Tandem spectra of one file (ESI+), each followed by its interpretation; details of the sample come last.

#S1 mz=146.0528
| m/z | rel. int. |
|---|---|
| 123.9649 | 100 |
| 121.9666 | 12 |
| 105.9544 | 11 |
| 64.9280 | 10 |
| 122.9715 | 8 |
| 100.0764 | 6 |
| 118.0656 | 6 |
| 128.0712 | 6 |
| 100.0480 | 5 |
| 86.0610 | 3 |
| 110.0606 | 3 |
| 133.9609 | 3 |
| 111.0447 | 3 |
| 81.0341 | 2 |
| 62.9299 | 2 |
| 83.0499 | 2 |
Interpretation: Ion formula probably C6H9O4+. The selected precursor is its M+1 isotope peak. RT 808 s.

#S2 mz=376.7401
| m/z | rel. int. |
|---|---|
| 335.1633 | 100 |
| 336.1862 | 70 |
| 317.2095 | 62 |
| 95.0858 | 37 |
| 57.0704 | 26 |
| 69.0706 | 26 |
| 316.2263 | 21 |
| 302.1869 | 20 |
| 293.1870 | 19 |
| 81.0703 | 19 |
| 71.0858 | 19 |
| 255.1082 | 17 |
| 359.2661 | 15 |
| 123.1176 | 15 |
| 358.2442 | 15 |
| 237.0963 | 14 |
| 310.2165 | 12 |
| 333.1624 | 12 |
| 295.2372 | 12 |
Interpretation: Low-mass fragments fit 123.1176 C9H15+, 95.0858 C7H11+, 81.0703 C6H9+, 71.0858 C5H11+, 69.0706 C5H9+, 57.0704 C4H9+. Formula: undetermined. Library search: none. RT 809 s.

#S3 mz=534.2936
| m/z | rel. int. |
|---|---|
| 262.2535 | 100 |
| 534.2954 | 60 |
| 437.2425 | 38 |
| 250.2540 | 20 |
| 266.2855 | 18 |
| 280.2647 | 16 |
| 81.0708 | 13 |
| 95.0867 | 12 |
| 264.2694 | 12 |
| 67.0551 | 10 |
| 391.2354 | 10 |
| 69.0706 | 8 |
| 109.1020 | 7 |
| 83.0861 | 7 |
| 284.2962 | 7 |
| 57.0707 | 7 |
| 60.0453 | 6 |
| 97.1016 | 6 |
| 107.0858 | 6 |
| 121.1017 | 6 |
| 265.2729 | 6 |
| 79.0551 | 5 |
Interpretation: Low-mass fragments fit 121.1017 C9H13+, 109.1020 C8H13+, 107.0858 C8H11+, 97.1016 C7H13+, 83.0861 C6H11+, 81.0708 C6H9+, 79.0551 C6H7+, 69.0706 C5H9+, 67.0551 C5H7+, 57.0707 C4H9+. Formula: undetermined. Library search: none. RT 808 s.

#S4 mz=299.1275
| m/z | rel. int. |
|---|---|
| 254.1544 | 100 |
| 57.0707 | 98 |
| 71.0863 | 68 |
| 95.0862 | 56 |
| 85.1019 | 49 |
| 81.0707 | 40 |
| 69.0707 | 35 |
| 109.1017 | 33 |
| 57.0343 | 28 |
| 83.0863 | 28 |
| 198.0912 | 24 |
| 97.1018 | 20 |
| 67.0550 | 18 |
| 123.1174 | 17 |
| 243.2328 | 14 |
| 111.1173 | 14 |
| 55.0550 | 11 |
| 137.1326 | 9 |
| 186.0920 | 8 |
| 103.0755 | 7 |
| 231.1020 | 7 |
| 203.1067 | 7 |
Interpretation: Ion formula probably C18H19O4+. Confidence 0.72. RT 809 s.
Peak formulas, by exact mass: 55.0550 = C4H7+; 57.0343 = C3H5O+; 57.0707 = C4H9+; 67.0550 = C5H7+; 69.0707 = C5H9+; 71.0863 = C5H11+; 81.0707 = C6H9+; 83.0863 = C6H11+; 85.1019 = C6H13+; 95.0862 = C7H11+; 97.1018 = C7H13+; 103.0755 = C5H11O2+ (C13H8O2 lost); 109.1017 = C8H13+ (C10H6O4 lost); 203.1067 = C13H15O2+ (C5H4O2 lost); 231.1020 = C14H15O3+ (C4H4O lost)

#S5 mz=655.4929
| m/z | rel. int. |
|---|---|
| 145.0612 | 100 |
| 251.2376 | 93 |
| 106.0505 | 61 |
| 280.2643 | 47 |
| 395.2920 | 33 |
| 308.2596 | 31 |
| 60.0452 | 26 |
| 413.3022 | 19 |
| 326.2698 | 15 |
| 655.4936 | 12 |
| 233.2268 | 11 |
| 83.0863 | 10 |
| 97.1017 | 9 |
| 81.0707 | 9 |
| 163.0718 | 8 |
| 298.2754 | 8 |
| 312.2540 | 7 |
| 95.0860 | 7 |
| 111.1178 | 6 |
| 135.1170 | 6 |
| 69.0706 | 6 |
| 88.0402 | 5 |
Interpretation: Low-mass fragments fit 145.0612 C5H9N2O3+, 135.1170 C10H15+, 111.1178 C8H15+, 106.0505 C3H8NO3+, 97.1017 C7H13+, 95.0860 C7H11+, 88.0402 C3H6NO2+, 83.0863 C6H11+, 81.0707 C6H9+, 69.0706 C5H9+, 60.0452 C2H6NO+. Formula: undetermined. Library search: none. RT 808 s.

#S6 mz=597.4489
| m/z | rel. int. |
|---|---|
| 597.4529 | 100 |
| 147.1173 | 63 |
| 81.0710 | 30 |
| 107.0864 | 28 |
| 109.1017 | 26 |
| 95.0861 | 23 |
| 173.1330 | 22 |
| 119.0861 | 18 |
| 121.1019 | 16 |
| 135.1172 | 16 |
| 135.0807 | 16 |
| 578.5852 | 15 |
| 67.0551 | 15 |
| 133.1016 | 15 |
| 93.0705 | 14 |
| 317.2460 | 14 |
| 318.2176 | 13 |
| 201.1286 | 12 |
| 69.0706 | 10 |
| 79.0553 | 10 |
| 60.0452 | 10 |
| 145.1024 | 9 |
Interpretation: Low-mass fragments fit 173.1330 C13H17+, 147.1173 C11H15+, 145.1024 C11H13+, 135.1172 C10H15+, 135.0807 C9H11O+, 133.1016 C10H13+, 121.1019 C9H13+, 119.0861 C9H11+, 109.1017 C8H13+, 107.0864 C8H11+, 95.0861 C7H11+, 93.0705 C7H9+, 69.0706 C5H9+, 67.0551 C5H7+, 60.0452 C2H6NO+. Formula: undetermined. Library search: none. RT 808 s.

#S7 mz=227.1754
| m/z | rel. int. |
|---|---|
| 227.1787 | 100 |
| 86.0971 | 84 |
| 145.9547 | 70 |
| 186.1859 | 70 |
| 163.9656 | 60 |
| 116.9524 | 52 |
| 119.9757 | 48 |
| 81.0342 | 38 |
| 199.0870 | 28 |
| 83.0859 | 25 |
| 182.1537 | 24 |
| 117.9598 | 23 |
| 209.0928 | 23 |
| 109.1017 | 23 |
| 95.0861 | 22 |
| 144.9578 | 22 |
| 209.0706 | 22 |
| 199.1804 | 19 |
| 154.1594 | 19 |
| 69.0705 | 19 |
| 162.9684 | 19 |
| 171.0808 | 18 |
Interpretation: Ion formula probably C12H23N2O2+. RT 809 s.

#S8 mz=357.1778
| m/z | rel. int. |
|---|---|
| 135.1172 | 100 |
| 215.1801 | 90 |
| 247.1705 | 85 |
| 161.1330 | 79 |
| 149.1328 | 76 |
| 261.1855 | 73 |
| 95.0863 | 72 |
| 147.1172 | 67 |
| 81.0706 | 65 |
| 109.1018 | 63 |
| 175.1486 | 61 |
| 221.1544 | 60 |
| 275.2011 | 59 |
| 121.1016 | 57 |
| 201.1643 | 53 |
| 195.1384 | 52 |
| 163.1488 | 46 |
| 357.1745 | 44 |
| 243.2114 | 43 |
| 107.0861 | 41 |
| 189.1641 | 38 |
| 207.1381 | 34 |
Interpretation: Low-mass fragments fit 163.1488 C12H19+, 161.1330 C12H17+, 149.1328 C11H17+, 147.1172 C11H15+, 135.1172 C10H15+, 121.1016 C9H13+, 109.1018 C8H13+, 107.0861 C8H11+, 95.0863 C7H11+, 81.0706 C6H9+. Formula: undetermined. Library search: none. RT 808 s.

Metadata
Source given for the study: cereal vinegar sediment (food)
Mass spectrometer: Q Exactive HF-X
Study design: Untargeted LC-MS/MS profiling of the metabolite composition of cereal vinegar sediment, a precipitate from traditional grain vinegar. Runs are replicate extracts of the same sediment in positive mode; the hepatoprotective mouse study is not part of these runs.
Extract: 80% methanol
Material: cereal vinegar sediment
Method: positive mode, HSS T3, Q Exactive HF-X
Project: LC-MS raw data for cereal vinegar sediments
Keywords: cereal vinegar sediment, LC-MS
